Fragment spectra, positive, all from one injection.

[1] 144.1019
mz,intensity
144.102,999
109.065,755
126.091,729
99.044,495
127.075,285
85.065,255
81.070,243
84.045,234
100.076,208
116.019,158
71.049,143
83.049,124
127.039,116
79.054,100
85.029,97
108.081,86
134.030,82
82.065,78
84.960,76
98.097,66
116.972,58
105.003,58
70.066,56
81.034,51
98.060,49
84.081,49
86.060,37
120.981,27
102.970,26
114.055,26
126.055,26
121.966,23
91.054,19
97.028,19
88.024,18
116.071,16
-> Ion formula C7H14NO2+; adduct and structure open. A better scan would help confirm this. Estimated probability 0.95. Retention time: 62 s.
Peak formulas, by exact mass: 144.102 C7H14NO2+ precursor; 127.075 C7H11O2+ loss of NH3; 126.091 C7H12NO+ loss of H2O; 109.065 C7H9O+ loss of H2O + NH3; 108.081 C7H10N+ loss of 2 H2O; 100.076 C5H10NO+ loss of C2H4O; 99.044 C5H7O2+ loss of C2H7N; 98.097 C6H12N+ loss of CH2O2; 98.060 C5H8NO+ loss of C2H6O; 86.060 C4H8NO+ loss of C3H6O; 85.065 C5H9O+ loss of C2H5NO; 85.029 C4H5O2+ loss of C3H9N; 84.081 C5H10N+ loss of C2H4O2; 84.045 C4H6NO+ loss of C3H8O; 83.049 C5H7O+ loss of C2H7NO; 82.065 C5H8N+ loss of C2H6O2; 81.070 C6H9+ loss of CH5NO2; 81.034 C5H5O+ loss of C2H9NO; 79.054 C6H7+ loss of CH7NO2; 71.049 C4H7O+ loss of C3H7NO; 70.066 C4H8N+ loss of C3H6O2

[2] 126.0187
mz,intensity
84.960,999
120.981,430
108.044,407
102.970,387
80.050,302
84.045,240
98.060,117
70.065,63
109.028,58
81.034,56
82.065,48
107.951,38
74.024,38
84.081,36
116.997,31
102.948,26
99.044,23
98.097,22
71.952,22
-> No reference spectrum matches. No confident formula. Retention time: 134 s.

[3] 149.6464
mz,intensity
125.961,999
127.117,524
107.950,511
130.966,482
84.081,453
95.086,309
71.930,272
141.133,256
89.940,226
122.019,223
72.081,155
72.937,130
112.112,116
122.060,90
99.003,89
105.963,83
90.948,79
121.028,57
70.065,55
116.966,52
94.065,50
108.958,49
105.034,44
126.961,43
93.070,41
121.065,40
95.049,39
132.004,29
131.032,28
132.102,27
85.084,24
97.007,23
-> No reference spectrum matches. No confident formula. Retention time: 183 s.

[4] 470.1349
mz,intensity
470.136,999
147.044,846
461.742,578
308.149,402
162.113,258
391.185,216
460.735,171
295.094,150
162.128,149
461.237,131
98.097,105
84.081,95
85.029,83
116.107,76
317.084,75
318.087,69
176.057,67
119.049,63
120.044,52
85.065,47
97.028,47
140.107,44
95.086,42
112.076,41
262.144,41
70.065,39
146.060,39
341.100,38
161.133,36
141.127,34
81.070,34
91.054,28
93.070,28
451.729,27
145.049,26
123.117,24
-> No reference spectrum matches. No confident formula. By mass alone: 162.128 C11H16N+, 162.113 C7H16NO3+, 140.107 C8H14NO+, 116.107 C6H14NO+, 98.097 C6H12N+, 97.028 C5H5O2+, 85.065 C5H9O+, 85.029 C4H5O2+, 84.081 C5H10N+. Retention time: 496 s.

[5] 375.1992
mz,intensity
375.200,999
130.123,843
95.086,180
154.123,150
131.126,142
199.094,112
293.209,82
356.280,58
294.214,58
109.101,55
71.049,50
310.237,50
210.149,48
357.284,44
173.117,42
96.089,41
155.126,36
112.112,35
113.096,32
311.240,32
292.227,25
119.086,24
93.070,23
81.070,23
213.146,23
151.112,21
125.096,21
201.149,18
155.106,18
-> Best ion formula, uncertain: C21H28NO5+. The selected precursor is its M+1 isotope peak. Estimated probability 0.54. Retention time: 540 s.

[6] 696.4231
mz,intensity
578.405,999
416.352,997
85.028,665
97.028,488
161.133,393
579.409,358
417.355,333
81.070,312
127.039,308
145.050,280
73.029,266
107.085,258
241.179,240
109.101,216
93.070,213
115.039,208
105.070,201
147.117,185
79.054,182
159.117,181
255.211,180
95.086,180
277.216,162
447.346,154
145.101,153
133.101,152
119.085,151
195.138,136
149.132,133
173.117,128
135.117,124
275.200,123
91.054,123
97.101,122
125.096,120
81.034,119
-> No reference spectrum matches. No confident formula. By mass alone: 173.117 C9H17O3+, 161.133 C12H17+, 159.117 C12H15+, 149.132 C11H17+, 147.117 C11H15+, 145.101 C11H13+, 135.117 C10H15+, 133.101 C10H13+, 127.039 C6H7O3+, 125.096 C8H13O+, 119.085 C9H11+, 115.039 C5H7O3+, 109.101 C8H13+, 107.085 C8H11+, 105.070 C8H9+, 97.101 C7H13+, 97.028 C5H5O2+, 95.086 C7H11+, 93.070 C7H9+, 91.054 C7H7+, 85.028 C4H5O2+, 81.070 C6H9+, 81.034 C5H5O+, 79.054 C6H7+, 73.029 C3H5O2+. Retention time: 568 s.

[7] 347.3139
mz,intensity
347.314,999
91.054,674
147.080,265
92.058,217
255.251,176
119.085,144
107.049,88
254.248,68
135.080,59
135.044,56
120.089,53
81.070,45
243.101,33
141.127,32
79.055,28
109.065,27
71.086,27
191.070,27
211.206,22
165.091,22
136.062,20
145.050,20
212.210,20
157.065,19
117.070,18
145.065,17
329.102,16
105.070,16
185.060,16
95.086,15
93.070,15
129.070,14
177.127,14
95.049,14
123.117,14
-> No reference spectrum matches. No confident formula. By mass alone: 135.080 C9H11O+, 119.085 C9H11+, 107.049 C7H7O+, 91.054 C7H7+, 81.070 C6H9+. Retention time: 590 s.

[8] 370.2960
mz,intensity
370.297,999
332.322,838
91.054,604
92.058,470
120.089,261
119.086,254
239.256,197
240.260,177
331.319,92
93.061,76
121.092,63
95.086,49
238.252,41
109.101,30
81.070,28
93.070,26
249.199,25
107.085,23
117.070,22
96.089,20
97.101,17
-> Best ion formula, uncertain: C21H40NO4+. The call may need more than this one scan. Retention time: 630 s.

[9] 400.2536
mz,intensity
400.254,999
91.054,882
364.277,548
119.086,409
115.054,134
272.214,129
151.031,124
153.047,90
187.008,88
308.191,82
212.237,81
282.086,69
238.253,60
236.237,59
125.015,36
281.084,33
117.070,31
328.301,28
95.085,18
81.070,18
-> C23H40Cl2N+; most likely C23H39Cl2N as [M+H]+. No structure assigned. Estimated probability 0.70. Retention time: 638 s.
Peak formulas, by exact mass: 400.254 C23H40Cl2N+ precursor; 364.277 C23H39ClN+ loss of HCl; 308.191 C16H32Cl2N+ loss of C7H8; 272.214 C16H31ClN+ loss of C7H9Cl; 238.253 C16H32N+ loss of C7H8Cl2; 236.237 C16H30N+ loss of C7H10Cl2; 212.237 C14H30N+ loss of C9H10Cl2; 187.008 C9H9Cl2+; 153.047 C9H10Cl+; 151.031 C9H8Cl+; 125.015 C7H6Cl+; 119.086 C9H11+; 91.054 C7H7+

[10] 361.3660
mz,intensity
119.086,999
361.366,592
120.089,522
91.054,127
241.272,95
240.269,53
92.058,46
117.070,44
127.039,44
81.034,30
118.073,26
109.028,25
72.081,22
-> Best ion formula, uncertain: C25H46N+. The selected precursor is its M+1 isotope peak. Estimated probability 0.59. Retention time: 659 s.

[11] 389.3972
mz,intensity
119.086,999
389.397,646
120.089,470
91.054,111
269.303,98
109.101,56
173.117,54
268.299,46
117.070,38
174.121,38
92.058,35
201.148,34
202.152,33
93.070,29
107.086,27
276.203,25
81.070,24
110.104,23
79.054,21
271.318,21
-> [M]+ of C27H50N; probably N-Benzyldimethylstearyl ammonium, CCCCCCCCCCCCCCCCCC[N+](C)(C)Cc1ccccc1 or a near isomer. Likely class: Benzene and substituted derivatives. The selected precursor is its M+1 isotope peak. Estimated probability 0.77. Retention time: 706 s.

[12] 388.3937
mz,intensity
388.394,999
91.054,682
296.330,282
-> N-Benzyldimethylstearyl ammonium, CCCCCCCCCCCCCCCCCC[N+](C)(C)Cc1ccccc1 or a close isomer (C27H50N, [M]+). Estimated probability 0.96. Retention time: 722 s.
Chance of each structure for C27H50N [M]+: 96% N-Benzyldimethylstearyl ammonium, CCCCCCCCCCCCCCCCCC[N+](C)(C)Cc1ccccc1; 4% something else
Peak formulas, by exact mass: 388.394 C27H50N+ precursor; 296.330 C20H42N+ loss of C7H8; 91.054 C7H7+

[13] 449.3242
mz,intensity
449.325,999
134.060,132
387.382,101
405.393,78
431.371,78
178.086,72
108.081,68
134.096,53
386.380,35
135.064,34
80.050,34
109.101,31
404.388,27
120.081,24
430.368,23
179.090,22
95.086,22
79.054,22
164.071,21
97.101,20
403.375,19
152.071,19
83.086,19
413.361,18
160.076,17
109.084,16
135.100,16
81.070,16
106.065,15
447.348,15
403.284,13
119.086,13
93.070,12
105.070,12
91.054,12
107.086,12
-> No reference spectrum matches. No confident formula. Mass differences fit C2H6O to 403.284. By mass alone: 152.071 C8H10NO2+, 134.096 C9H12N+, 120.081 C8H10N+, 119.086 C9H11+, 109.101 C8H13+, 108.081 C7H10N+, 107.086 C8H11+, 106.065 C7H8N+, 105.070 C8H9+, 97.101 C7H13+, 95.086 C7H11+, 93.070 C7H9+, 91.054 C7H7+, 83.086 C6H11+, 81.070 C6H9+, 80.050 C5H6N+, 79.054 C6H7+. Retention time: 819 s.

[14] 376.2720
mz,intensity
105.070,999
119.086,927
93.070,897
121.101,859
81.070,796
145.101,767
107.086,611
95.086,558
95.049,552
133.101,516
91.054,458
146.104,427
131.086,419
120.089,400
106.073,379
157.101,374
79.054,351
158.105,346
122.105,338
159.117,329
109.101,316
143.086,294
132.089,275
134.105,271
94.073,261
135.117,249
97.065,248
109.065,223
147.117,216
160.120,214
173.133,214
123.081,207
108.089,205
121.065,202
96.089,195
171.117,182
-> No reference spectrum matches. No confident formula. By mass alone: 173.133 C13H17+, 171.117 C13H15+, 159.117 C12H15+, 157.101 C12H13+, 147.117 C11H15+, 145.101 C11H13+, 143.086 C11H11+, 135.117 C10H15+, 133.101 C10H13+, 131.086 C10H11+, 123.081 C8H11O+, 121.101 C9H13+, 121.065 C8H9O+, 119.086 C9H11+, 109.101 C8H13+, 109.065 C7H9O+, 107.086 C8H11+, 105.070 C8H9+, 97.065 C6H9O+, 95.086 C7H11+, 95.049 C6H7O+, 93.070 C7H9+, 91.054 C7H7+, 81.070 C6H9+, 79.054 C6H7+. Retention time: 820 s.

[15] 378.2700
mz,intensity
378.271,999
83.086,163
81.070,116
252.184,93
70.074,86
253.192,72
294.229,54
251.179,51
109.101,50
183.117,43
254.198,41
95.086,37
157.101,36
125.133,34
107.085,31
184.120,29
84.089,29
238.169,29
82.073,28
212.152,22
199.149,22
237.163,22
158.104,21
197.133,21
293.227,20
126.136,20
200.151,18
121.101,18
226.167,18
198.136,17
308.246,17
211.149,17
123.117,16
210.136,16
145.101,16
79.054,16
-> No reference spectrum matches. No confident formula. By mass alone: 157.101 C12H13+, 145.101 C11H13+, 125.133 C9H17+, 123.117 C9H15+, 121.101 C9H13+, 109.101 C8H13+, 107.085 C8H11+, 95.086 C7H11+, 83.086 C6H11+, 81.070 C6H9+, 79.054 C6H7+. Retention time: 829 s.

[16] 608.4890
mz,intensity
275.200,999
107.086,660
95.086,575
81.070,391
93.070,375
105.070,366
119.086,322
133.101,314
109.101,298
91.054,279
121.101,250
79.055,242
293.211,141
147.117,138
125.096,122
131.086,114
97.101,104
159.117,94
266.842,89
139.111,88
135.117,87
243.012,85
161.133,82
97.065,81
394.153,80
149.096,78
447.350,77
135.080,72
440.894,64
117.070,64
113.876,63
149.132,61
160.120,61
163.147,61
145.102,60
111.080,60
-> Best ion formula, uncertain: C36H66NO6+. Retention time: 879 s.
Peak formulas, by exact mass: 293.211 C18H29O3+; 275.200 C18H27O2+; 161.133 C12H17+; 159.117 C12H15+; 149.132 C11H17+; 149.096 C10H13O+; 147.117 C11H15+; 145.102 C11H13+; 139.111 C9H15O+; 135.117 C10H15+; 135.080 C9H11O+; 133.101 C10H13+; 131.086 C10H11+; 125.096 C8H13O+; 121.101 C9H13+; 119.086 C9H11+; 117.070 C9H9+; 111.080 C7H11O+; 109.101 C8H13+; 107.086 C8H11+; 105.070 C8H9+; 97.101 C7H13+; 97.065 C6H9O+; 95.086 C7H11+; 93.070 C7H9+; 91.054 C7H7+; 81.070 C6H9+; 79.055 C6H7+

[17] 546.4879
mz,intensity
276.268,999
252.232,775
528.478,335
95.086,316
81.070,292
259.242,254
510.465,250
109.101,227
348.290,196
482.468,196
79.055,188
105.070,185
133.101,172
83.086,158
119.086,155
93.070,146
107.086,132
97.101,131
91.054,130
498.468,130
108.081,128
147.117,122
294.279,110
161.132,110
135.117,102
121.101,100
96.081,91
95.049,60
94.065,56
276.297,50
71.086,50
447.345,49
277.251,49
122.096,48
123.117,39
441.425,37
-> A weak lead: Cer 35:3;O3, C35H65NO4, [M+H-H2O]+. Estimated probability 0.73. Retention time: 926 s.
Peak formulas, by exact mass: 528.478 C35H62NO2+ loss of H2O; 510.465 C35H60NO+ loss of 2 H2O; 498.468 C34H60NO+ loss of CH4O2; 348.290 C22H38NO2+ loss of C13H26O; 294.279 C19H36NO+; 276.268 C19H34N+; 259.242 C19H31+; 252.232 C16H30NO+; 161.132 C12H17+; 147.117 C11H15+; 135.117 C10H15+; 133.101 C10H13+; 122.096 C8H12N+; 121.101 C9H13+; 119.086 C9H11+; 109.101 C8H13+; 108.081 C7H10N+; 107.086 C8H11+; 105.070 C8H9+; 97.101 C7H13+; 96.081 C6H10N+; 95.086 C7H11+; 95.049 C6H7O+; 94.065 C6H8N+; 93.070 C7H9+; 91.054 C7H7+; 83.086 C6H11+; 81.070 C6H9+; 79.055 C6H7+; 71.086 C5H11+

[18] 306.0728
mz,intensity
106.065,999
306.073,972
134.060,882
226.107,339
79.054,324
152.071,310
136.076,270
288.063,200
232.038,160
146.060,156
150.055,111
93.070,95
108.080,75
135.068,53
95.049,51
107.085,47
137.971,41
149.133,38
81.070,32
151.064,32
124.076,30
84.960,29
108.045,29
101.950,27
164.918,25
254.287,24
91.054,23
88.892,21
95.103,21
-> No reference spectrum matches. Candidate ion formulas, none certain: C11H17NO7P+, score 0.88. Top candidate: [M+H]+ of C11H16NO7P. Under C11H17NO7P+: fragments: 288.063 C11H15NO6P+, 232.038 C8H11NO5P+, 226.107 C11H16NO4+, 152.071 C8H10NO2+, 150.055 C8H8NO2+, 146.060 C9H8NO+, 136.076 C8H10NO+, 134.060 C8H8NO+, 108.080 C7H10N+, 107.085 C8H11+, 106.065 C7H8N+, 95.049 C6H7O+, 93.070 C7H9+, 79.054 C6H7+. Mass differences fit H2O to 288.063, HPO3 to 226.107. Retention time: 955 s.

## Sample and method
Organism or sample type: Solanum lycopersicum
Mass spectrometer: Q Exactive
Study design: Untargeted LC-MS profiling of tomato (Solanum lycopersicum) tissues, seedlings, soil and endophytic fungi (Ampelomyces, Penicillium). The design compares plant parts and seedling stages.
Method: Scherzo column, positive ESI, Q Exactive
Time: 24h
Material: Seedling
Extract: methanol-water (1:1)
Study: Tomato Endophyte Positive Mode
Tags: Tomato, Endophyte
Accession: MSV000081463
